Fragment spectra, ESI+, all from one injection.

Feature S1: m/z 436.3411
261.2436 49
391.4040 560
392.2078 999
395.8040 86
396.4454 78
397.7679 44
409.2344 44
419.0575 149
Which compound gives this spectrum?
Tentative composition C26H46NO4+. A better scan would help confirm this. Much of the strong signal is not assigned to this ion. RT = 325 s Collision energy 35.

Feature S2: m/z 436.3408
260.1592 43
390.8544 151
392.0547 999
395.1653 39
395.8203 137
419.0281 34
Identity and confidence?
Tentative composition C26H46NO4+. A better scan would help confirm this. Much of the strong signal is not assigned to this ion. RT = 333 s Collision energy 35.

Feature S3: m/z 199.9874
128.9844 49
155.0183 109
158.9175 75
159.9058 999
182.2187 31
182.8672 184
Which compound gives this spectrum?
Reads as inorganic or metal-containing ion. Confidence 0.65. RT = 334 s Collision energy 35.

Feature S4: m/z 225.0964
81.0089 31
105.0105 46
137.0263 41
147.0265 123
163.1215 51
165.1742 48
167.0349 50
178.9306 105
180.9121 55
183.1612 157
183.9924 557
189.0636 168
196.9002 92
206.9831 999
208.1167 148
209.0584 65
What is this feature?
Tentative composition C8H17O7+. This ion alone may not settle the call. Much of the strong signal is not assigned to this ion. RT = 343 s Collision energy 35.

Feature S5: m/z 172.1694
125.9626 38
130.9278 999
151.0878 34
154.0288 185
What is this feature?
Tentative composition C10H22NO+. Much of the strong signal is not assigned to this ion. RT = 343 s Collision energy 35.

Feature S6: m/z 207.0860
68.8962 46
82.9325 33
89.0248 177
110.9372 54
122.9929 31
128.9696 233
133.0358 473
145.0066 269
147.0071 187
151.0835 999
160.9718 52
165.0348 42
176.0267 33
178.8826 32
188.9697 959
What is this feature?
Composition C8H15O6+; not identified further. A better scan would help confirm this. Much of the strong signal is not assigned to this ion. The spectrum may be mixed. RT = 345 s Collision energy 35.

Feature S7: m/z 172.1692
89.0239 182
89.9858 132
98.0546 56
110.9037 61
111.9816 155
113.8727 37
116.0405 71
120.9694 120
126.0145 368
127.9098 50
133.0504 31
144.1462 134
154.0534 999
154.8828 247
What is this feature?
Tentative composition C10H22NO+. A better scan would help confirm this. Much of the strong signal is not assigned to this ion. RT = 346 s Collision energy 35.

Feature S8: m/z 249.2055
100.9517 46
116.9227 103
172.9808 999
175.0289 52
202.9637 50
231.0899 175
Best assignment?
Composition C13H29O4+; not identified further. A better scan would help confirm this. Much of the strong signal is not assigned to this ion. RT = 346 s Collision energy 35.

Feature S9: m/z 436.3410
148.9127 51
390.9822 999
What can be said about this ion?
Tentative composition C26H46NO4+. A better scan would help confirm this. Much of the strong signal is not assigned to this ion. RT = 347 s Collision energy 35.

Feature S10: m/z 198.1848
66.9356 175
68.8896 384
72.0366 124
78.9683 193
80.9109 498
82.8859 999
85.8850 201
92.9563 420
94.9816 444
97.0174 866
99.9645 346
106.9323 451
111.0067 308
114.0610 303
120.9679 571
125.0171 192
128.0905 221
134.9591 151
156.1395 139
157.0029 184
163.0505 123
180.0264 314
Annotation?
Tentative composition C12H24NO+. Much of the strong signal is not assigned to this ion. RT = 351 s Collision energy 35.

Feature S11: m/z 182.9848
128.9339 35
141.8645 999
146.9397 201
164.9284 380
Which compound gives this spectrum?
Reads as inorganic or metal-containing ion. Confidence 0.65. The spectrum may be mixed. RT = 351 s Collision energy 35.

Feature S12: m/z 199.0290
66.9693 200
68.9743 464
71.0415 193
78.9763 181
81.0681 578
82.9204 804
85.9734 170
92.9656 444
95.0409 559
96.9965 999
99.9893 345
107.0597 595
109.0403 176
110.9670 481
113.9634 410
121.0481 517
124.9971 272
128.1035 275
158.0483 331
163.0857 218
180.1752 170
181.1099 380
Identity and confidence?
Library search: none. No formula scored well. The spectrum may be mixed. RT = 357 s Collision energy 35.

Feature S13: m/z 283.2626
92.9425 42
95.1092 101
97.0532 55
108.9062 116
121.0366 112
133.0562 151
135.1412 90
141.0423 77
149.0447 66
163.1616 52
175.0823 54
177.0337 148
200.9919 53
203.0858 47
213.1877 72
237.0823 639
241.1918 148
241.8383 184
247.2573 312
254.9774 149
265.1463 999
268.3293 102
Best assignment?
Composition C18H35O2+; not identified further. A better scan would help confirm this. Much of the strong signal is not assigned to this ion. RT = 368 s Collision energy 35.

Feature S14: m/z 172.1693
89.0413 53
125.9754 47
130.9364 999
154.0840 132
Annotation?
Tentative composition C10H22NO+. A better scan would help confirm this. Much of the strong signal is not assigned to this ion. RT = 379 s Collision energy 35.

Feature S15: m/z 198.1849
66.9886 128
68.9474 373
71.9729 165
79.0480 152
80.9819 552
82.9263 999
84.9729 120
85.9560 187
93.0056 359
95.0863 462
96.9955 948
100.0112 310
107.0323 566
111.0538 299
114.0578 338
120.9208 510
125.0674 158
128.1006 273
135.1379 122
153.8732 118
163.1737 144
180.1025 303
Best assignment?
Tentative composition C12H24NO+. Much of the strong signal is not assigned to this ion. RT = 384 s Collision energy 35.

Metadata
Listed for the study as a whole: Petroselinum crispum, blank sample
MS platform: LTQ-FT (Thermo Fisher Scientific)
This injection: treatment: greenhouse grown, 34S labeled; tissue: shoot; organism: Petroselinum crispum; cultivar: Paramount
Data set: LC-MS analysis of parsley
